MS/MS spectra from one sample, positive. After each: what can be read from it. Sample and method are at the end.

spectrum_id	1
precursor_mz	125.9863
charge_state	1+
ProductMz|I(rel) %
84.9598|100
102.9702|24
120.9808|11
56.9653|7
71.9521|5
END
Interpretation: Likely calcium adduct ion: CaC3H4NO2+. RT 5.8 min.

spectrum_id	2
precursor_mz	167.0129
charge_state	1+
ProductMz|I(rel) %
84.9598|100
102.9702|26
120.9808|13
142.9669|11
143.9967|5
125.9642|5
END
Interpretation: Reads as inorganic or metal-containing ion. RT 5.8 min.

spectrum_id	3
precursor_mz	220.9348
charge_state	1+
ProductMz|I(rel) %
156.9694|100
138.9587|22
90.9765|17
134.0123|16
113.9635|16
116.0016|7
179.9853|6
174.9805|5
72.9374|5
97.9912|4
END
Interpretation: Reads as inorganic or metal-containing ion. RT 5.8 min.

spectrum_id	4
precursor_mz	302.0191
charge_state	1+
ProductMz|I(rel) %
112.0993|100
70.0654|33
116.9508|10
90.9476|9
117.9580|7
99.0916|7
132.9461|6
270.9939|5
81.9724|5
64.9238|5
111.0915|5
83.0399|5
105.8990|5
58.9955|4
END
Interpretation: Reads as inorganic or metal-containing ion. This scan alone may not settle the call. RT 5.8 min.

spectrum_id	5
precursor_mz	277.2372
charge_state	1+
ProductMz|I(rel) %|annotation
89.0597|100|
109.0647|48|C7H9O+
71.0858|39|C5H11+
81.0699|38|C6H9+
95.0854|31|C7H11+
95.0492|30|C6H7O+
85.1012|29|C6H13+
123.0806|24|C8H11O+
93.0697|22|C7H9+
107.0856|21|C8H11+
259.2055|13|
121.1014|11|C9H13+
79.0540|10|C6H7+
57.0702|10|C4H9+
END
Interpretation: C15H33O4+; most likely C15H32O4 as [M+H]+. No structure assigned. RT 5.9 min.

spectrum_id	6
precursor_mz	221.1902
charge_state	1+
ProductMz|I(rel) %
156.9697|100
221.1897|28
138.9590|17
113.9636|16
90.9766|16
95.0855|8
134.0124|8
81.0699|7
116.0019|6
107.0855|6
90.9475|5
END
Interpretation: Tentative composition C15H25O+. Some main peaks are unassigned, so the spectrum may be mixed. RT 5.9 min.

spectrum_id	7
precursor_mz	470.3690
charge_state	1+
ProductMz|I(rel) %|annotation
89.0597|100|C4H9O2+
133.0860|44|C6H13O3+
71.0858|27|C5H11+
177.1118|13|C8H17O4+
57.0704|12|C4H9+
85.1013|11|C6H13+
264.0998|7|
275.7162|7|
256.3109|6|
307.7643|6|
91.9088|5|
51.9687|5|
END
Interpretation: [M+NH4]+ of C23H48O8; a weak lead is CCCCCCCCCOCCOCCOCCOCCOCCOCCOCCO or something close to it. RT 5.9 min.
Possible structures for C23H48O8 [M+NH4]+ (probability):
41% CCCCCCCCCOCCOCCOCCOCCOCCOCCOCCO
3% CCC(C)CCCCCOCCOCCOCCOCCOCCOCCOCCO (in silico)
3% CC(C)CCCCCCOCCOCCOCCOCCOCCOCCOCCO (in silico)
53% other

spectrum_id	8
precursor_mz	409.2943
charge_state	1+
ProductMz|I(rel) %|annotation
69.0338|100|C4H5O+
129.0545|31|C6H9O3+
83.0492|14|C5H7O+
85.0285|11|C4H5O2+
284.9687|6|
279.9610|6|
129.8793|6|
404.4461|6|
166.8663|6|
70.9478|5|
55.0547|5|C4H7+
END
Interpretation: The ion is C24H41O5+. This scan alone may not settle the call. RT 5.9 min.
Possible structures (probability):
34% CCCCCC=CCC=CCCCCCCCC(=O)OC1COC2C(O)COC12 as [M+H]+
3% CCCCCCC(O)CC=CCCCCCCCC(=O)OC1COC2C(O)COC12 as [M+H-H2O]+
3% CCCCCC=CCC=CCCCCCCCC(=O)OCC(O)C1OCC(O)C1O as [M+H-H2O]+
60% other

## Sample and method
Sample origin: Homo sapiens
MS platform: Q Exactive
Preparation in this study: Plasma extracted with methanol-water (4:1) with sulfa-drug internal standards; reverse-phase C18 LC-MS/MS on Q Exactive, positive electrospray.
Extract: methanol-water (4:1)
Sampling clock time: 5:20
Material: blood plasma
Clinical group: sleep deprivation
Method: C18 positive mode Q Exactive
Time: Visit2
Project: ONR Primary - Human-Plasma
Tags: GNPS, metabolomics, sleep, humans
Accession: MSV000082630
